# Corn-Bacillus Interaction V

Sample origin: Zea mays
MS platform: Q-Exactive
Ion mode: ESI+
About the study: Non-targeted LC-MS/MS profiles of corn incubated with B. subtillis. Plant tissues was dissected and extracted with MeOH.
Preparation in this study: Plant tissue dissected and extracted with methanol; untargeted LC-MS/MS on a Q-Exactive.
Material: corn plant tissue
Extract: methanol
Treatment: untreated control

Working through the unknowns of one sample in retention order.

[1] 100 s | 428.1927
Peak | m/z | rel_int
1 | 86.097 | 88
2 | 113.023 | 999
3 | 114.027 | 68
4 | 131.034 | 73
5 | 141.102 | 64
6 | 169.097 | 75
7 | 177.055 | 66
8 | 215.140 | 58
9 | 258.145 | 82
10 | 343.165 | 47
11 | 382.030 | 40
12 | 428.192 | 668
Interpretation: Low-mass fragments fit 113.023 C5H5O3+, 86.097 C5H12N+. Formula: undetermined. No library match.

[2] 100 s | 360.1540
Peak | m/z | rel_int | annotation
1 | 84.044 | 61 | C4H6NO+
2 | 85.029 | 199 | C4H5O2+
3 | 86.097 | 383 | C5H12N+
4 | 127.039 | 78 | C6H7O3+
5 | 144.066 | 98 | C6H10NO3+
6 | 145.050 | 104 | C6H9O4+
7 | 162.076 | 186 | C6H12NO4+
8 | 164.034 | 999 | C8H6NO3+
9 | 165.038 | 67 | 
10 | 173.129 | 219 | C8H17N2O2+
11 | 182.045 | 207 | C8H8NO4+
12 | 185.165 | 130 | C10H21N2O+
13 | 215.139 | 58 | C10H19N2O3+
14 | 360.153 | 648 | C16H23N3NaO5+ precursor
Interpretation: Ion formula probably C16H23N3NaO5+. Another ion of the same compound would help confirm this.

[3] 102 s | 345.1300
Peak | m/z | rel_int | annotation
1 | 84.045 | 109 | C4H6NO+
2 | 86.097 | 535 | C5H12N+
3 | 104.071 | 83 | C4H10NO2+
4 | 116.071 | 130 | C5H10NO2+
5 | 120.044 | 113 | C7H6NO+
6 | 144.066 | 327 | C6H10NO3+
7 | 148.039 | 999 | C8H6NO2+
8 | 149.043 | 98 | 
9 | 157.134 | 430 | C8H17N2O+
10 | 162.076 | 558 | C6H12NO4+
11 | 164.034 | 234 | C8H6NO3+
12 | 165.038 | 81 | 
13 | 166.050 | 384 | C8H8NO3+
14 | 185.128 | 97 | C9H17N2O2+
Interpretation: Ion formula probably C14H21N2O8+. Another ion of the same compound would help confirm this.

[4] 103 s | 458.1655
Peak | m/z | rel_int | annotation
1 | 81.034 | 41 | C5H5O+
2 | 109.029 | 100 | C6H5O2+
3 | 127.039 | 86 | C6H7O3+
4 | 146.060 | 999 | C9H8NO+
5 | 147.064 | 111 | 
6 | 174.055 | 400 | C10H8NO2+
7 | 175.059 | 53 | 
8 | 192.066 | 340 | C10H10NO3+
9 | 193.069 | 44 | 
10 | 318.097 | 59 | 
Interpretation: Ion formula probably C20H28NO11+.

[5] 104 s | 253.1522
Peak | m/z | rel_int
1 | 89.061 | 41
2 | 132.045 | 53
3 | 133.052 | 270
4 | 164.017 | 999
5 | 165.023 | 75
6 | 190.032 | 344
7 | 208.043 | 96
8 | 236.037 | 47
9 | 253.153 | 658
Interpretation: Ion formula probably C11H22N2NaO3+. Another ion of the same compound would help confirm this. Some main peaks are unassigned, so the spectrum may be mixed.

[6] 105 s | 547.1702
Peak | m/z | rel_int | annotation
1 | 90.056 | 191 | C3H8NO2+
2 | 92.017 | 125 | C2H6NOS+
3 | 144.068 | 194 | C9H8N2+•
4 | 177.057 | 124 | 
5 | 191.048 | 731 | 
6 | 193.064 | 152 | 
7 | 196.043 | 999 | C9H10NO2S+
8 | 197.049 | 127 | 
9 | 198.022 | 360 | C8H8NO3S+
10 | 210.022 | 313 | C9H8NO3S+
11 | 231.047 | 140 | 
12 | 233.059 | 162 | 
13 | 251.048 | 336 | 
14 | 313.084 | 270 | C13H17N2O5S+
Interpretation: Ion formula probably C21H31N4O11S+.

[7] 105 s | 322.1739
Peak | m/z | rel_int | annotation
1 | 84.045 | 7 | C4H6NO+
2 | 86.097 | 31 | C5H12N+
3 | 109.101 | 41 | C8H13+
4 | 110.072 | 9 | C5H8N3+
5 | 120.081 | 29 | C8H10N+
6 | 127.112 | 31 | C8H15O+
7 | 145.029 | 29 | C9H5O2+
8 | 146.060 | 35 | C9H8NO+
9 | 147.046 | 13 | 
10 | 162.055 | 44 | C9H8NO2+
11 | 177.055 | 176 | C10H9O3+
12 | 178.060 | 8 | 
13 | 204.104 | 8 | 
14 | 322.174 | 999 | C14H25N3NaO4+ precursor
Interpretation: Ion formula probably C14H25N3NaO4+. This spectrum alone may not be enough to confirm it.
Structure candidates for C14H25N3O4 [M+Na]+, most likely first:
12% Leu-Ala-Pro, CC(C)CC(N)C(=O)NC(C)C(=O)N1CCCC1C(=O)O
5% Ile-Ala-Pro, CCC(C)C(N)C(=O)NC(C)C(=O)N1CCCC1C(=O)O
83% other

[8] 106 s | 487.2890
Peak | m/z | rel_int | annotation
1 | 85.029 | 410 | C4H5O2+
2 | 86.097 | 805 | C5H12N+
3 | 130.065 | 323 | C9H8N+
4 | 143.082 | 722 | C6H11N2O2+
5 | 147.044 | 307 | C9H7O2+
6 | 169.097 | 352 | C8H13N2O2+
7 | 203.142 | 206 | C14H19O+
8 | 214.119 | 999 | C9H16N3O3+
9 | 257.165 | 272 | C16H21N2O+
10 | 285.155 | 730 | C12H21N4O4+
11 | 309.186 | 246 | 
12 | 370.251 | 232 | 
13 | 398.246 | 219 | 
14 | 404.221 | 311 | 
Interpretation: Ion formula probably C21H39N6O7+.

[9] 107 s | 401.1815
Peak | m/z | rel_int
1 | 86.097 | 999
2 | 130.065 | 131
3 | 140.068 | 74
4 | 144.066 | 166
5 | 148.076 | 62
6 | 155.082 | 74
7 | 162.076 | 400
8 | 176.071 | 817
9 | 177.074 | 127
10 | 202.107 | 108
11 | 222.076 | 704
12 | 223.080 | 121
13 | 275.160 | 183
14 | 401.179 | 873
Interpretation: Low-mass fragments fit 144.066 C6H10NO3+, 130.065 C9H8N+, 86.097 C5H12N+. Commonly read as 86.097 (leucine or isoleucine immonium), though other structures fit. Tentative formulas, best first: C20H25N4O5+ (90% of fragment height). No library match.

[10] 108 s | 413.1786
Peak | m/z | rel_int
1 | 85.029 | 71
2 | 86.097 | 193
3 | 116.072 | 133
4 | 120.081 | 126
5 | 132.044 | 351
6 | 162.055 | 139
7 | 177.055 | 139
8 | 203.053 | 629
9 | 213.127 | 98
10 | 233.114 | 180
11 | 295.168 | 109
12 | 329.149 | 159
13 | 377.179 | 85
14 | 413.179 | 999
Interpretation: Neutral losses: C6H12O6 to 233.114. Low-mass fragments fit 120.081 C8H10N+, 86.097 C5H12N+, 85.029 C4H5O2+. Commonly read as 120.081 (phenylalanine immonium), 86.097 (leucine or isoleucine immonium), though other structures fit. Formula: undetermined. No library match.

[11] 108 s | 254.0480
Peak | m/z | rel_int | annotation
1 | 84.960 | 165 | 
2 | 86.097 | 88 | 
3 | 120.081 | 126 | C8H10N+
4 | 121.086 | 97 | 
5 | 133.052 | 280 | C8H7NO+•
6 | 158.930 | 91 | 
7 | 164.017 | 999 | C8H6NOS+ (loss of C3H6O3)
8 | 165.023 | 97 | 
9 | 176.938 | 148 | 
10 | 190.032 | 331 | C10H8NOS+ (loss of CH2O2 + H2O)
11 | 204.933 | 166 | 
12 | 232.928 | 320 | 
13 | 250.943 | 210 | 
14 | 254.047 | 206 | C11H12NO4S+ precursor
Interpretation: Likely formula C11H11NO4S ([M+H]+, ion C11H12NO4S+).

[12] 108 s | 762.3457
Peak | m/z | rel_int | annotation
1 | 119.049 | 57 | C8H7O+
2 | 147.044 | 999 | C9H7O2+
3 | 148.047 | 93 | 
4 | 203.118 | 44 | C12H15N2O+
5 | 204.102 | 328 | C12H14NO2+
6 | 205.105 | 48 | 
7 | 274.191 | 46 | C16H24N3O+
8 | 366.155 | 46 | C18H24NO7+
9 | 436.243 | 41 | C22H34N3O6+
10 | 454.256 | 69 | C22H36N3O7+
11 | 600.290 | 66 | C31H42N3O9+
12 | 762.345 | 295 | C37H52N3O14+ precursor
Interpretation: Likely formula C37H51N3O14 ([M+H]+, ion C37H52N3O14+).
Structure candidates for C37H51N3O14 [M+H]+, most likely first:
13% O=C(C=Cc1ccc(OC2OC(CO)C(O)C(O)C2O)cc1)NCCCCNCCCNC(=O)C=Cc1ccc(OC2OC(CO)C(O)C(O)C2O)cc1 (in silico)
87% other

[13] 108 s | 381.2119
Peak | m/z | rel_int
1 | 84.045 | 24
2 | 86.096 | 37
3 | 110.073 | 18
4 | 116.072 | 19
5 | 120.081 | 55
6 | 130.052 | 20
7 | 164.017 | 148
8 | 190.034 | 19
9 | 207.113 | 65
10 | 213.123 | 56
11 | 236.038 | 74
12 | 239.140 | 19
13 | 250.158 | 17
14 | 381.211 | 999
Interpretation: Low-mass fragments fit 120.081 C8H10N+, 86.096 C5H12N+, 84.045 C4H6NO+. Commonly read as 120.081 (phenylalanine immonium), 86.096 (leucine or isoleucine immonium), 84.045 (glutamate or glutamine fragment), though other structures fit. Formula: undetermined. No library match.

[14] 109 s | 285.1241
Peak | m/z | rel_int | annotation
1 | 84.082 | 26 | C5H10N+
2 | 86.097 | 212 | C5H12N+
3 | 116.071 | 145 | C5H10NO2+
4 | 129.102 | 125 | C6H13N2O+
5 | 130.086 | 383 | C6H12NO2+
6 | 143.120 | 44 | 
7 | 197.131 | 24 | 
8 | 245.190 | 26 | 
9 | 285.124 | 999 | C11H22N2NaO3S+ precursor
Interpretation: Likely formula C11H22N2O3S ([M+Na]+, ion C11H22N2NaO3S+). Class: Carboxylic acids and derivatives. Another ion of the same compound would help confirm this.

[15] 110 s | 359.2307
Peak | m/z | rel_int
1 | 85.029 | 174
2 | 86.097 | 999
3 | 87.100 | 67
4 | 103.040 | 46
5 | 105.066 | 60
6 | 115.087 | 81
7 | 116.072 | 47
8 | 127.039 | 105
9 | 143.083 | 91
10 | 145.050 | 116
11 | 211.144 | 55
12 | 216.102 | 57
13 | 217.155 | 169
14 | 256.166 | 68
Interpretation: Low-mass fragments fit 115.087 C5H11N2O+, 86.097 C5H12N+, 85.029 C4H5O2+. Commonly read as 86.097 (leucine or isoleucine immonium), though other structures fit. Formula: undetermined. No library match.

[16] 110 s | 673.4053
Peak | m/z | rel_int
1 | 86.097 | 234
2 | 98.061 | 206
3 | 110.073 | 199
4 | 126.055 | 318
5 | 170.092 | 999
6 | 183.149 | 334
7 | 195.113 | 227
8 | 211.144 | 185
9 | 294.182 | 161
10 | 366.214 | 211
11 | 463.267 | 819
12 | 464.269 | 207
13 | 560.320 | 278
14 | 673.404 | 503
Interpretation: Low-mass fragments fit 98.061 C5H8NO+, 86.097 C5H12N+. Commonly read as 86.097 (leucine or isoleucine immonium), though other structures fit. Formula: undetermined. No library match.

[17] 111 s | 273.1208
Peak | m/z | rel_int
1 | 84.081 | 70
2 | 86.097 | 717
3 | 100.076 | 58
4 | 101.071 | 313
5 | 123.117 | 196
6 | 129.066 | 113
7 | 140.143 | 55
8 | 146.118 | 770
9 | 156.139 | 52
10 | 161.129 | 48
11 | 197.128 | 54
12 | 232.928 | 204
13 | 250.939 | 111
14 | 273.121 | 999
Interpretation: Low-mass fragments fit 129.066 C5H9N2O2+, 123.117 C9H15+, 101.071 C4H9N2O+, 86.097 C5H12N+, 84.081 C5H10N+. Commonly read as 86.097 (leucine or isoleucine immonium), though other structures fit. Formula: undetermined. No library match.

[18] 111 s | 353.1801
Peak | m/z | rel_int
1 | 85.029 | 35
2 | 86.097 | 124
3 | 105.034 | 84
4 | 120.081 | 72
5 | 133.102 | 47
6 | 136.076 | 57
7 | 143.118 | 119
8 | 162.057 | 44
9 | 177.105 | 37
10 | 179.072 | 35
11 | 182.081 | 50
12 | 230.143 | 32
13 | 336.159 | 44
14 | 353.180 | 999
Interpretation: Low-mass fragments fit 120.081 C8H10N+, 86.097 C5H12N+, 85.029 C4H5O2+. Commonly read as 120.081 (phenylalanine immonium), 86.097 (leucine or isoleucine immonium), though other structures fit. Formula: undetermined. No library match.

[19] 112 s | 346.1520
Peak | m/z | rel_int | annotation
1 | 85.029 | 445 | C4H5O2+
2 | 86.097 | 999 | 
3 | 97.028 | 133 | C5H5O2+
4 | 121.065 | 411 | C8H9O+
5 | 127.039 | 158 | C6H7O3+
6 | 127.087 | 100 | 
7 | 134.081 | 133 | 
8 | 145.050 | 255 | C6H9O4+
9 | 185.165 | 204 | 
10 | 187.108 | 743 | 
11 | 199.181 | 217 | 
12 | 201.123 | 110 | 
13 | 213.160 | 81 | 
14 | 215.103 | 157 | 
Interpretation: Ion formula probably C15H24NO8+. This scan alone may not settle the call.

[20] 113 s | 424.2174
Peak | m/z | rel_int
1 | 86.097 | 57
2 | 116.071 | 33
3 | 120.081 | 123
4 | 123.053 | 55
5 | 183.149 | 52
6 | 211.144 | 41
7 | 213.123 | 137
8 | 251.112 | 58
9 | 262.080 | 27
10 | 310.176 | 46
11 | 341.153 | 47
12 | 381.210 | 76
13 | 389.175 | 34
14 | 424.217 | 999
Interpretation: Neutral losses: HNCO to 381.210. Low-mass fragments fit 120.081 C8H10N+, 116.071 C5H10NO2+, 86.097 C5H12N+. Commonly read as 120.081 (phenylalanine immonium), 86.097 (leucine or isoleucine immonium), though other structures fit. Formula: undetermined. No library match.

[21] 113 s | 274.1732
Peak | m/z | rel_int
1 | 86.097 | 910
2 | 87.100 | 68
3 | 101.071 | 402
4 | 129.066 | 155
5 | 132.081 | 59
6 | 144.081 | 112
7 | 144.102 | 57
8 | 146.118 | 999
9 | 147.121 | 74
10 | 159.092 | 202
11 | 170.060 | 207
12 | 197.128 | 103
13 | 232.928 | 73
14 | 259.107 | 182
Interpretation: Low-mass fragments fit 86.097 C5H12N+. Commonly read as 86.097 (leucine or isoleucine immonium), though other structures fit. Formula: undetermined. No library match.

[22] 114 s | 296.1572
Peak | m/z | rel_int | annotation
1 | 107.050 | 48 | C7H7O+
2 | 119.049 | 38 | C8H7O+
3 | 120.081 | 252 | C8H10N+
4 | 136.076 | 298 | C8H10NO+
5 | 137.060 | 78 | C8H9O2+
6 | 137.081 | 52 | 
7 | 147.046 | 55 | 
8 | 179.070 | 304 | C10H11O3+
9 | 180.074 | 62 | 
10 | 196.097 | 555 | C10H14NO3+
11 | 197.100 | 175 | 
12 | 232.928 | 145 | 
13 | 250.939 | 81 | 
14 | 296.157 | 999 | C12H23N3NaO4+ precursor
Interpretation: Ion formula probably C12H23N3NaO4+. Another ion of the same compound would help confirm this.

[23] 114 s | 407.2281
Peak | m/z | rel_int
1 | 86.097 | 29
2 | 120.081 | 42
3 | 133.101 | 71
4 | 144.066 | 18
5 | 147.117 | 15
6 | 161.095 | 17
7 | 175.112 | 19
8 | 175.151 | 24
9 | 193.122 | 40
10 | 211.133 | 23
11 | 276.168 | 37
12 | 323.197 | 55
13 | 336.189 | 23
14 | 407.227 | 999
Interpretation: Low-mass fragments fit 147.117 C11H15+, 144.066 C6H10NO3+, 133.101 C10H13+, 120.081 C8H10N+, 86.097 C5H12N+. Commonly read as 120.081 (phenylalanine immonium), 86.097 (leucine or isoleucine immonium), though other structures fit. Formula: undetermined. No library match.

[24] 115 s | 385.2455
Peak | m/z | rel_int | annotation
1 | 86.097 | 999 | C5H12N+
2 | 131.049 | 264 | C9H7O+
3 | 141.102 | 821 | C7H13N2O+
4 | 144.066 | 268 | C6H10NO3+
5 | 161.092 | 378 | C6H13N2O3+
6 | 163.075 | 107 | C10H11O2+
7 | 169.097 | 966 | C8H13N2O2+
8 | 170.101 | 84 | 
9 | 183.149 | 409 | C10H19N2O+
10 | 211.144 | 270 | C11H19N2O2+
11 | 217.155 | 234 | C10H21N2O3+
12 | 282.181 | 249 | C14H24N3O3+
13 | 314.207 | 226 | C15H28N3O4+ (loss of C3H5NO)
14 | 385.245 | 184 | C18H33N4O5+ precursor
Interpretation: Likely formula C18H32N4O5 ([M+H]+, ion C18H33N4O5+). This scan alone may not settle the call.
Structure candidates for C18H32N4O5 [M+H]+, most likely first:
11% CC(C)CC(NC(=O)C1CCCN1C(=O)C(N)C(C)C)C(=O)NCC(=O)O (in silico)
3% CCC(C)C(NC(=O)C1CCCN1C(=O)C(N)C(C)C)C(=O)NCC(=O)O (in silico)
86% other

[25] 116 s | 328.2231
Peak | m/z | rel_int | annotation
1 | 86.097 | 174 | C5H12N+
2 | 169.134 | 73 | C9H17N2O+
3 | 183.149 | 145 | C10H19N2O+
4 | 211.144 | 129 | C11H19N2O2+
5 | 215.139 | 999 | C10H19N2O3+
6 | 216.143 | 125 | 
7 | 229.155 | 47 | C11H21N2O3+ (loss of C5H9NO)
8 | 328.222 | 157 | C16H30N3O4+ precursor
Interpretation: Tentatively CCC(C)C(NC(=O)C1CCCN1C(=O)C(N)C(C)C)C(=O)O or a related isomer (C16H29N3O4, [M+H]+).
Structure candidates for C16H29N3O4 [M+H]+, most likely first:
28% Ile-Pro-Val, CCC(C)C(N)C(=O)N1CCCC1C(=O)NC(C(=O)O)C(C)C
14% Leu-Pro-Val, CC(C)CC(N)C(=O)N1CCCC1C(=O)NC(C(=O)O)C(C)C
8% Diprotin B, CC(C)CC(NC(=O)C1CCCN1C(=O)C(N)C(C)C)C(=O)O
6% CCC(C)C(NC(=O)C1CCCN1C(=O)C(N)C(C)C)C(=O)O
44% other

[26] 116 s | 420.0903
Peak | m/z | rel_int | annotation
1 | 84.081 | 217 | C5H10N+
2 | 86.097 | 385 | C5H12N+
3 | 120.081 | 424 | C8H10N+
4 | 129.102 | 182 | 
5 | 144.102 | 407 | C7H14NO2+
6 | 161.129 | 521 | 
7 | 217.118 | 179 | 
8 | 233.168 | 155 | 
9 | 245.064 | 218 | C8H14NaO7+
10 | 259.151 | 248 | 
11 | 334.089 | 181 | C14H17NNaO7+ (loss of C3H2O3)
12 | 376.100 | 550 | C16H19NNaO8+ (loss of CO2)
13 | 380.096 | 315 | 
14 | 420.090 | 999 | C17H19NNaO10+ precursor
Interpretation: Likely formula C17H19NO10 ([M+Na]+, ion C17H19NNaO10+). This scan alone may not settle the call.
Structure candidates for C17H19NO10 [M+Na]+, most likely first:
11% O=C(O)CC(=O)OCC1OC(OC2C(O)=Nc3ccccc32)C(O)C(O)C1O (in silico)
3% O=C(O)CC(=O)OCC1OC(Oc2cc3cc[nH]c3cc2O)C(O)C(O)C1O
86% other

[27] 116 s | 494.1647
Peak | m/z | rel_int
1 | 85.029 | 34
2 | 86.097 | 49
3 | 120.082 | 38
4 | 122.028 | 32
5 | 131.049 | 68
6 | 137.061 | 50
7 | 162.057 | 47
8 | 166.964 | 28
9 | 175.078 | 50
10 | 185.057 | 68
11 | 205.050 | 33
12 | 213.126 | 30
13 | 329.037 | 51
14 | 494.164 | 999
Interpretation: Low-mass fragments fit 86.097 C5H12N+, 85.029 C4H5O2+. Commonly read as 86.097 (leucine or isoleucine immonium), though other structures fit. Formula: undetermined. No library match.

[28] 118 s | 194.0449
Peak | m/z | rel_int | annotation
1 | 95.049 | 257 | C6H7O+ (loss of C3HNO3)
2 | 105.070 | 244 | 
3 | 110.060 | 661 | C6H8NO+ (loss of C3O3)
4 | 122.060 | 99 | C7H8NO+ (loss of C2O3)
5 | 133.065 | 310 | 
6 | 149.047 | 185 | C8H7NO2+•
7 | 150.055 | 177 | C8H8NO2+ (loss of CO2)
8 | 151.026 | 92 | C7H5NO3+•
9 | 161.060 | 423 | 
10 | 162.063 | 121 | 
11 | 166.050 | 818 | C8H8NO3+ (loss of CO)
12 | 167.053 | 96 | 
13 | 178.050 | 248 | 
14 | 194.045 | 999 | C9H8NO4+ precursor
Interpretation: Ion formula C9H8NO4+; adduct and structure open.
Structure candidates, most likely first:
30% DIMBOA, COc1ccc2c(c1)OC(O)C(=O)N2O as [M+H-H2O]+
5% COc1ccc2c(c1)N(O)C(=O)C2=O as [M+H]+
65% other

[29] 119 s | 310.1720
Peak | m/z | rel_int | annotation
1 | 86.097 | 999 | C5H12N+
2 | 87.100 | 145 | 
3 | 175.039 | 42 | 
4 | 251.091 | 676 | 
5 | 252.095 | 115 | 
6 | 310.173 | 697 | C13H25N3NaO4+ precursor
Interpretation: Likely formula C13H25N3O4 ([M+Na]+, ion C13H25N3NaO4+). Class: Polypeptides. Another ion of the same compound would help confirm this.
